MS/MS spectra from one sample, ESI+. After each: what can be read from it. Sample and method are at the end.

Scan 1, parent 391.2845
(374.2770 7),(373.2744 21) [C24H37O3+ loss of H2O],(356.2668 27),(355.2636 100) [C24H35O2+ loss of 2 H2O],(337.2527 20) [C24H33O+ loss of 3 H2O],(319.2421 7) [C24H31+ loss of H8O4],(213.1638 11) [C16H21+],(199.1482 11) [C15H19+],(193.1224 6) [C12H17O2+],(185.1325 7) [C14H17+],
(175.1485 7) [C13H19+],(173.1325 10) [C13H17+],(161.1326 18) [C12H17+],(159.1171 31) [C12H15+],(149.1326 7) [C11H17+],(149.0236 25) [C8H5O3+],(147.1169 16) [C11H15+],(145.1013 11) [C11H13+],(135.1169 11) [C10H15+],(133.1012 10) [C10H13+],
(121.1013 9) [C9H13+],(119.0857 7) [C9H11+],(109.1013 11) [C8H13+],(107.0855 10) [C8H11+],(105.0700 8) [C8H9+],(95.0856 11) [C7H11+],(93.0700 7) [C7H9+],(81.0701 15) [C6H9+]
-> Likely cholic acid, CC(CCC(=O)O)C1CCC2C3C(O)CC4CC(O)CCC4(C)C3CC(O)C12C or a close isomer (C24H40O5, [M+H-H2O]+). Likely class: Steroids and steroid derivatives. Observed at 233 s.
Ranked candidates: cholic acid, CC(CCC(=O)O)C1CCC2C3C(O)CC4CC(O)CCC4(C)C3CC(O)C12C as [M+H-H2O]+, p=35% | CC(CCC(=O)O)C1CCC2C3CCC4CC(O)CCC4(C)C34OC4CC12C as [M+H]+, p=4% | 3beta-Hydroxy-11-oxo-5beta-cholan-24-oic Acid, CC(CCC(=O)O)C1CCC2C3CCC4CC(O)CCC4(C)C3C(=O)CC12C as [M+H]+, p=4% | CC(CCC(=O)O)C1CCC2C3C(O)CC4CC(O)CCC4(C)C3C(O)CC12C as [M+H-H2O]+, p=4% | 3alpha,12alpha,15alpha-Trihydroxy-5beta-cholan-24-oic Acid, CC(CCC(=O)O)C1CC(O)C2C3CCC4CC(O)CCC4(C)C3CC(O)C12C as [M+H-H2O]+, p=4% | something else, p=49%

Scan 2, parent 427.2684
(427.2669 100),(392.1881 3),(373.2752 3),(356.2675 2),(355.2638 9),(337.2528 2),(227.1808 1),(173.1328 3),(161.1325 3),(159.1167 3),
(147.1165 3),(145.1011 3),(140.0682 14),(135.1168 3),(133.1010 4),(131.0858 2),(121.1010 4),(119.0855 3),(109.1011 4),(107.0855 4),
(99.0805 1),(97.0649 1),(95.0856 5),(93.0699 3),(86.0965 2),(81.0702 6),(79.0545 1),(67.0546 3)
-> Low-mass fragments fit 173.1328 C13H17+, 161.1325 C12H17+, 159.1167 C12H15+, 147.1165 C11H15+, 145.1011 C11H13+, 135.1168 C10H15+, 133.1010 C10H13+, 131.0858 C10H11+, 121.1010 C9H13+, 119.0855 C9H11+, 109.1011 C8H13+, 107.0855 C8H11+, 95.0856 C7H11+, 93.0699 C7H9+, 86.0965 C5H12N+, 81.0702 C6H9+, 79.0545 C6H7+, 67.0546 C5H7+. Observed at 233 s.

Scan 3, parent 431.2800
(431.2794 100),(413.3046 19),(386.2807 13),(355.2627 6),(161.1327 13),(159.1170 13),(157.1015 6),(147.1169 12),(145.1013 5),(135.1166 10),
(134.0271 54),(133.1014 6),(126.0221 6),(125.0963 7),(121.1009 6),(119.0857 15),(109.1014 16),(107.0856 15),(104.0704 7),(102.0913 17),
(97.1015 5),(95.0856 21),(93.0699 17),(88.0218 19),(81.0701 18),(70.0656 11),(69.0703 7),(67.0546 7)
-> Low-mass fragments fit 161.1327 C12H17+, 159.1170 C12H15+, 157.1015 C12H13+, 147.1169 C11H15+, 145.1013 C11H13+, 135.1166 C10H15+, 133.1014 C10H13+, 121.1009 C9H13+, 119.0857 C9H11+, 109.1014 C8H13+, 107.0856 C8H11+, 104.0704 C4H10NO2+, 97.1015 C7H13+, 95.0856 C7H11+, 93.0699 C7H9+, 81.0701 C6H9+, 70.0656 C4H8N+, 69.0703 C5H9+, 67.0546 C5H7+. Observed at 233 s.

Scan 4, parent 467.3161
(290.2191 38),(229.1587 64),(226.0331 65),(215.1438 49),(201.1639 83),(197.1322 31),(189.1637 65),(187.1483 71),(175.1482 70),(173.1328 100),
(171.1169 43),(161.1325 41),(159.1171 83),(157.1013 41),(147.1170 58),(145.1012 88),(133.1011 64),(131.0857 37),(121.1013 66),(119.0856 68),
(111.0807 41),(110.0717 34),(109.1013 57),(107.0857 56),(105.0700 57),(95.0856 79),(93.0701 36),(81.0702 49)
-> Low-mass fragments fit 173.1328 C13H17+, 171.1169 C13H15+, 161.1325 C12H17+, 159.1171 C12H15+, 157.1013 C12H13+, 147.1170 C11H15+, 145.1012 C11H13+, 133.1011 C10H13+, 131.0857 C10H11+, 121.1013 C9H13+, 119.0856 C9H11+, 109.1013 C8H13+, 107.0857 C8H11+, 105.0700 C8H9+, 95.0856 C7H11+, 93.0701 C7H9+, 81.0702 C6H9+. Observed at 237 s.

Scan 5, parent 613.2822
(516.2992 5) [C26H46NO7S+ loss of H3NO3S],(498.2881 13),(481.2779 7),(480.2801 36),(463.2705 35),(462.2667 100) [C22H40NO9+],(338.2567 12),(337.2525 42),(320.2435 5),(319.2413 20),
(227.1434 13) [C16H19O+],(225.1641 6) [C17H21+],(213.1633 4) [C16H21+],(209.1325 16),(208.0640 11) [C7H14NO4S+],(199.1477 11) [C15H19+],(177.0548 14) [C10H9O3+],(159.1163 5) [C12H15+],(140.0686 6),(135.1164 5) [C10H15+],
(133.1010 5) [C10H13+],(126.0221 42) [C2H8NO3S+],(107.0855 4) [C8H11+],(95.0858 7) [C7H11+],(93.0702 6) [C7H9+],(86.0966 5) [C5H12N+],(81.0702 4) [C6H9+],(70.0655 5) [C4H8N+]
-> Tentatively 3-Sulfocholyltaurine, CC(CCC(=O)NCCS(=O)(=O)O)C1CCC2C3C(O)CC4CC(OS(=O)(=O)O)CCC4(C)C3CC(O)C12C or a related isomer (C26H45NO10S2, [M+NH4]+). Likely class: Steroids and steroid derivatives. Observed at 237 s.
Ranked candidates for C26H45NO10S2 [M+NH4]+: 3-Sulfocholyltaurine, CC(CCC(=O)NCCS(=O)(=O)O)C1CCC2C3C(O)CC4CC(OS(=O)(=O)O)CCC4(C)C3CC(O)C12C, p=28% | CC(CCC(=O)NCCS(=O)(=O)O)C1CCC2C3C(OS(=O)(=O)O)CC4CC(O)CCC4(C)C3CC(O)C12C, p=14% | CC(CCC(=O)NCCS(=O)(=O)O)C1CCC2C3C(O)CC4CC(O)CCC4(C)C3CC(OS(=O)(=O)O)C12C (in silico), p=3% | something else, p=55%

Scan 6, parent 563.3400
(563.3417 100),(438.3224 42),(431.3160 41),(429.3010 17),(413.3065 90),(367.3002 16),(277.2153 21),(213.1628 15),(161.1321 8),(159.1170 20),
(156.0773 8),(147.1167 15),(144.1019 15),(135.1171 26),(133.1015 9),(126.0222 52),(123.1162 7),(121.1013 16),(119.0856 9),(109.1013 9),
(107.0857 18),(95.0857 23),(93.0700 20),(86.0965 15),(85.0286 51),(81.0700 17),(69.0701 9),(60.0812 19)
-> Low-mass fragments fit 161.1321 C12H17+, 159.1170 C12H15+, 147.1167 C11H15+, 135.1171 C10H15+, 133.1015 C10H13+, 121.1013 C9H13+, 119.0856 C9H11+, 109.1013 C8H13+, 107.0857 C8H11+, 95.0857 C7H11+, 93.0700 C7H9+, 86.0965 C5H12N+, 85.0286 C4H5O2+, 81.0700 C6H9+, 69.0701 C5H9+, 60.0812 C3H10N+. Observed at 238 s.

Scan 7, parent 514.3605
(447.3468 3),(287.1747 8),(259.1804 15),(229.1550 2),(189.1125 5) [C9H17O4+],(175.1333 2),(146.0965 2),(132.0736 6),(131.0704 100) [C6H11O3+],(121.1014 2),
(117.0910 8) [C6H13O2+],(116.0706 3),(112.1121 8),(109.1016 1),(103.0754 13) [C5H11O2+],(95.0858 2),(86.0968 3),(84.0811 5),(81.0702 2),(60.0529 3),
(59.0497 71) [C3H7O+]
-> Ion C24H52NO10+, likely [M+NH4]+ of C24H48O10; structure open. Observed at 239 s.
Ranked candidates for C24H48O10 [M+NH4]+: CC(O)COC(C)COC(C)COC(C)COC(C)COC(C)COC(C)COC(C)C(=O)O (in silico), p=12% | CC(O)COC(C)COC(C)COC(C)COC(C)COC(C)COC(C)COCCC(=O)O, p=5% | CC(O)COC(C)COC(C)COC(C)C(=O)OC(C)COC(C)COC(C)COC(C)CO, p=3% | something else, p=80%

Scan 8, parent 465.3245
(465.3295 19),(448.3126 15),(447.3102 45) [C27H43O5+ loss of H2O],(306.2133 17),(305.2106 66) [C19H29O3+],(290.2211 16),(289.2156 73) [C19H29O2+],(288.2036 20),(287.2002 100) [C19H27O2+],(271.2054 26) [C19H27O+],
(270.1939 14),(269.1899 70),(253.1945 23) [C19H25+],(251.1793 31) [C19H23+],(171.1170 12) [C13H15+],(159.1169 15) [C12H15+],(147.1170 12) [C11H15+],(133.1011 11) [C10H13+],(126.0217 13),(121.1011 11) [C9H13+],
(119.0857 11) [C9H11+],(113.0597 14) [C6H9O2+],(110.0712 12),(109.1013 16) [C8H13+],(109.0650 23) [C7H9O+],(95.0857 18) [C7H11+],(85.0649 16) [C5H9O+],(81.0703 17) [C6H9+]
-> Ion C27H45O6+, likely [M+H]+ of C27H44O6; structure open. Likely class: Steroids and steroid derivatives. Observed at 239 s.

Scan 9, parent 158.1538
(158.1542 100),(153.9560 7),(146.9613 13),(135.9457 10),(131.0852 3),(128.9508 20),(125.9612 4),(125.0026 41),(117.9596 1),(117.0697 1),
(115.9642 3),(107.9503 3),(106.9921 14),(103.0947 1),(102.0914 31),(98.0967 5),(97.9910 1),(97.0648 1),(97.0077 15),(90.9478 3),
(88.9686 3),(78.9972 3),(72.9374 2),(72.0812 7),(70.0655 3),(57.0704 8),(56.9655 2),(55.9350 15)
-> Ion C9H20NO+, likely [M+H]+ of C9H19NO; structure open. Observed at 241 s.

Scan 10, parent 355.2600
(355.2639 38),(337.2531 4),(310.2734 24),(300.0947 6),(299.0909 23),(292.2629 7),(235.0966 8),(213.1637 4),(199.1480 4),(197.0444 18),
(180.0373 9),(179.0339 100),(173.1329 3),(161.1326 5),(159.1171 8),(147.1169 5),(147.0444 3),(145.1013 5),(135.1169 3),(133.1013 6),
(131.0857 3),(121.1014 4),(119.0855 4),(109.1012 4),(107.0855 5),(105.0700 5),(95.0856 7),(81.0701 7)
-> Low-mass fragments fit 159.1171 C12H15+, 145.1013 C11H13+, 133.1013 C10H13+, 105.0700 C8H9+, 95.0856 C7H11+, 81.0701 C6H9+. Observed at 243 s.

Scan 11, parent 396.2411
(379.3016 15),(361.2044 36) [C18H33O5S+ loss of H2O + NH3],(297.2443 11) [C18H33O3+ loss of H5NO3S],(280.2347 21),(279.2317 100),(239.0915 15),(169.1223 23) [C10H17O2+],(167.1429 8) [C11H19O+],(149.1335 12) [C11H17+],(147.1169 14) [C11H15+],
(145.1010 9) [C11H13+],(135.1170 41) [C10H15+],(133.1017 15) [C10H13+],(127.1116 59) [C8H15O+],(123.1169 19) [C9H15+],(121.1013 13) [C9H13+],(119.0854 9) [C9H11+],(109.1014 34) [C8H13+],(107.0856 19) [C8H11+],(97.1012 8) [C7H13+],
(95.0855 37) [C7H11+],(93.0700 17) [C7H9+],(83.0856 18) [C6H11+],(81.0701 36) [C6H9+],(70.0654 13) [C4H8N+],(69.0703 17) [C5H9+],(67.0547 22) [C5H7+],(57.0704 51) [C4H9+]
-> Best ion formula, uncertain: C18H38NO6S+. This ion alone may not settle the call. Observed at 244 s.

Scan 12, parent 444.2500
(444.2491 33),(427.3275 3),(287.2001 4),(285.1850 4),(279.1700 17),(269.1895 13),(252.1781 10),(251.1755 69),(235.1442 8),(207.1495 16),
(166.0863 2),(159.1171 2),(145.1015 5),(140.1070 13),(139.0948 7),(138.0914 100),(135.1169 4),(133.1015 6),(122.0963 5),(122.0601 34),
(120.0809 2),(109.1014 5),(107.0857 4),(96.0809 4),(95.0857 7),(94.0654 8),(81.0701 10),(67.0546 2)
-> Low-mass fragments fit 145.1015 C11H13+, 133.1015 C10H13+, 95.0857 C7H11+, 94.0654 C6H8N+, 81.0701 C6H9+. Formula candidates: C24H34N3O5+ 0.26. Observed at 245 s.

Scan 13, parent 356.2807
(356.2796 29) [C20H38NO4+ precursor],(339.1603 4),(311.2769 23),(310.2733 100) [C19H36NO2+ loss of CH2O2],(303.2303 2),(299.0915 4),(293.2452 5),(292.2630 26) [C19H34NO+ loss of CH2O2 + H2O],(228.1595 8) [C12H22NO3+],(220.9343 4),
(191.0698 8),(179.0338 20),(161.1323 3),(159.1169 3),(147.1169 4) [C11H15+],(135.1169 5) [C10H15+],(121.1012 5) [C9H13+],(109.1013 10) [C8H13+],(107.0857 5) [C8H11+],(105.0700 5) [C8H9+],
(99.0809 4),(95.0855 15) [C7H11+],(93.0700 5) [C7H9+],(90.9767 7),(81.0701 15) [C6H9+],(74.0239 11) [C2H4NO2+],(69.0703 6) [C5H9+],(67.0547 6) [C5H7+]
-> Ion C20H38NO4+, likely [M+H]+ of C20H37NO4; structure open. This scan alone may not settle the call. Observed at 246 s.
Ranked candidates for C20H37NO4 [M+H]+: 18-(carboxymethylamino)octadec-9-enoic acid, O=C(O)CCCCCCCC=CCCCCCCCCNCC(=O)O, p=5% | NC(CCCCCCCCC=CCCCCCCCC(=O)O)C(=O)O (in silico), p=5% | something else, p=90%

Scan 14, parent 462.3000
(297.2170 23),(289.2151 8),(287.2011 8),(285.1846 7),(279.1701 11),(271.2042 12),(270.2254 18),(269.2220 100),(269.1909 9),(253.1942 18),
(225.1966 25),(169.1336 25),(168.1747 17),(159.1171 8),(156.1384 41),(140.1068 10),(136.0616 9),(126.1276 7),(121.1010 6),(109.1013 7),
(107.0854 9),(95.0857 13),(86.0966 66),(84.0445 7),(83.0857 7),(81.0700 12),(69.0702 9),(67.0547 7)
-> Low-mass fragments fit 168.1747 C11H22N+, 159.1171 C12H15+, 126.1276 C8H16N+, 121.1010 C9H13+, 109.1013 C8H13+, 107.0854 C8H11+, 95.0857 C7H11+, 86.0966 C5H12N+, 84.0445 C4H6NO+, 83.0857 C6H11+, 81.0700 C6H9+, 69.0702 C5H9+, 67.0547 C5H7+. Observed at 247 s.

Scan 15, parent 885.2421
(885.2358 5) [C40H46NaO21+ precursor],(597.1585 3),(385.0888 11),(344.0827 14),(343.0793 80),(329.0873 11) [C14H17O9+],(278.9796 3),(221.8702 3),(200.0412 4),(199.0366 34) [C10H8NaO3+],
(183.0191 2),(178.0584 12),(177.0547 100) [C10H9O3+],(169.0498 5) [C8H9O4+],(149.0210 10) [C6H6NaO3+],(145.0286 30) [C9H5O2+],(129.8675 3),(127.0389 14) [C6H7O3+],(120.0817 3),(113.0197 3),
(109.0285 17) [C6H5O2+],(104.9676 3),(95.0859 3),(91.9280 3),(86.0963 4),(85.0286 4),(70.0655 4),(69.0338 3)
-> Tentatively COc1cc(C=CC(=O)OCC2OC(COC(C)=O)(OC3OC(COC(C)=O)C(O)C(OC(C)=O)C3OC(C)=O)C(OC(=O)C=Cc3ccc(O)c(OC)c3)C2O)ccc1O or a related isomer (C40H46O21, [M+Na]+). Likely class: Carboxylic acids and derivatives. Observed at 248 s.
Ranked candidates for C40H46O21 [M+Na]+: COc1cc(C=CC(=O)OCC2OC(COC(C)=O)(OC3OC(COC(C)=O)C(OC(C)=O)C(O)C3OC(C)=O)C(OC(=O)C=Cc3ccc(O)c(OC)c3)C2O)ccc1O, p=30% | COc1cc(C=CC(=O)OCC2OC(COC(C)=O)(OC3OC(COC(C)=O)C(O)C(OC(C)=O)C3OC(C)=O)C(OC(=O)C=Cc3ccc(O)c(OC)c3)C2O)ccc1O, p=19% | COc1cc(C=CC(=O)OCC2OC(COC(C)=O)(OC3OC(COC(C)=O)C(OC(C)=O)C(OC(C)=O)C3O)C(OC(=O)C=Cc3ccc(O)c(OC)c3)C2O)ccc1O, p=12% | COc1cc(C=CC(=O)OCC2OC(CO)(OC3OC(COC(C)=O)C(OC(C)=O)C(OC(C)=O)C3OC(C)=O)C(OC(=O)C=Cc3ccc(O)c(OC)c3)C2O)ccc1O, p=6% | something else, p=33%

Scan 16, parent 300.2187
(284.1764 12),(283.1723 44),(205.1590 14) [C14H21O+ loss of C2H9NO3],(187.1479 9) [C14H19+],(164.1511 12),(163.1481 100) [C12H19+],(161.1325 16) [C12H17+],(145.1012 9) [C11H13+],(139.0753 16) [C8H11O2+],(135.0801 14) [C9H11O+],
(125.0597 11) [C7H9O2+],(123.1169 16) [C9H15+],(121.1013 28) [C9H13+],(121.0647 13) [C8H9O+],(109.1013 16) [C8H13+],(107.0856 41) [C8H11+],(105.0698 10) [C8H9+],(97.1013 11) [C7H13+],(95.0856 25) [C7H11+],(93.0699 51) [C7H9+],
(91.0541 11) [C7H7+],(89.0598 9),(83.0855 12) [C6H11+],(81.0700 29) [C6H9+],(79.0545 27) [C6H7+],(69.0700 18) [C5H9+],(67.0547 23) [C5H7+],(55.0548 11) [C4H7+]
-> Ion C16H30NO4+, likely [M+NH4]+ of C16H26O4; structure open. This scan alone may not settle the call. Observed at 249 s.

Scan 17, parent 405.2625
(387.2536 19) [C24H35O4+ loss of H2O],(369.2421 19) [C24H33O3+ loss of 2 H2O],(342.2097 15),(341.2472 15) [C23H33O2+ loss of CH2O2 + H2O],(341.2070 50),(324.1991 15),(323.2356 14) [C23H31O+ loss of CH6O4],(323.1954 55),(279.2313 28) [C18H31O2+],(161.1328 8) [C12H17+],
(159.1170 9) [C12H15+],(147.1168 8) [C11H15+],(135.1177 12) [C10H15+],(135.0805 8) [C9H11O+],(133.1010 9) [C10H13+],(126.9439 15),(126.0220 14),(123.1169 14) [C9H15+],(121.1014 15) [C9H13+],(119.0856 15) [C9H11+],
(109.1015 21) [C8H13+],(107.0857 17) [C8H11+],(105.0702 23) [C8H9+],(95.0856 33) [C7H11+],(93.0699 19) [C7H9+],(81.0700 40) [C6H9+],(67.0546 26) [C5H7+],(62.9822 100)
-> Ion C24H37O5+, likely [M+H]+ of C24H36O5; structure open. This scan alone may not settle the call. Observed at 250 s.
Ranked candidates for C24H36O5 [M+H]+: 3alpha,11-Dihydroxy-12-oxo-5beta-chol-9(11)-en-24-oic Acid, CC(CCC(=O)O)C1CCC2C3CCC4CC(O)CCC4(C)C3=C(O)C(=O)C12C, p=8% | 2beta,3beta-Dihydroxy-6-oxo-5alpha-chol-7-en-24-oic acid, CC(CCC(=O)O)C1CCC2C3=CC(=O)C4CC(O)C(O)CC4(C)C3CCC21C, p=5% | 6,7-diketolithocholic acid, CC(CCC(=O)O)C1CCC2C3C(=O)C(=O)C4CC(O)CCC4(C)C3CCC12C, p=4% | something else, p=83%

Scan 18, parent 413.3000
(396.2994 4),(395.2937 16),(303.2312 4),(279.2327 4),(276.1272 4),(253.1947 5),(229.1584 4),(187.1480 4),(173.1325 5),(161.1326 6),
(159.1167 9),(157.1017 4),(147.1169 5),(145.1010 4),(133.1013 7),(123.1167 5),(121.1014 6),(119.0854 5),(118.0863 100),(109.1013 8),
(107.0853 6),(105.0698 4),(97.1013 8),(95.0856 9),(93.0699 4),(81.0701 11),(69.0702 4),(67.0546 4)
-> Low-mass fragments fit 173.1325 C13H17+, 161.1326 C12H17+, 159.1167 C12H15+, 147.1169 C11H15+, 133.1013 C10H13+, 121.1014 C9H13+, 119.0854 C9H11+, 118.0863 C5H12NO2+, 109.1013 C8H13+, 107.0853 C8H11+, 97.1013 C7H13+, 95.0856 C7H11+, 81.0701 C6H9+. Formula candidates: C22H41N2O5+ 0.38. Observed at 251 s.

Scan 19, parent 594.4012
(455.3512 28) [C30H47O3+],(438.3453 34),(437.3418 81) [C30H45O2+],(425.3422 74) [C29H45O2+],(419.3303 39) [C30H43O+],(301.1066 47) [C17H17O5+],(249.1841 46) [C16H25O2+],(207.1743 96) [C14H23O+],(203.1798 35) [C15H23+],(201.1642 45) [C15H21+],
(189.1640 100) [C14H21+],(187.1483 33) [C14H19+],(177.1640 45) [C13H21+],(175.1483 29) [C13H19+],(173.1326 33) [C13H17+],(161.1332 56) [C12H17+],(159.1162 37) [C12H15+],(149.1326 56) [C11H17+],(147.1173 41) [C11H15+],(145.1012 29) [C11H13+],
(133.1014 67) [C10H13+],(121.1014 54) [C9H13+],(119.0857 44) [C9H11+],(109.1012 45) [C8H13+],(107.0855 40) [C8H11+],(105.0699 30) [C8H9+],(95.0856 73) [C7H11+],(81.0700 30) [C6H9+]
-> Best ion formula, uncertain: C33H56NO8+. This scan alone may not settle the call. Observed at 251 s.

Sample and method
Organism or sample type: Mus musculus
MS platform: Q Exactive
Preparation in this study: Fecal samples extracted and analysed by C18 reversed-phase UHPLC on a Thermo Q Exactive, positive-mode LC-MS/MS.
Latitude and longitude as deposited: 42.06 N, 87.67 W
Medium: regular chow diet
Time: day 2 of sleep disruption
Treatment: sleep disruption
Material: feces
Method: C18 RP UHPLC, Q Exactive, positive mode
Strain: C57BL/6N
Project: ONR MouseStudy
Keywords: Sleep Disruption
Accession: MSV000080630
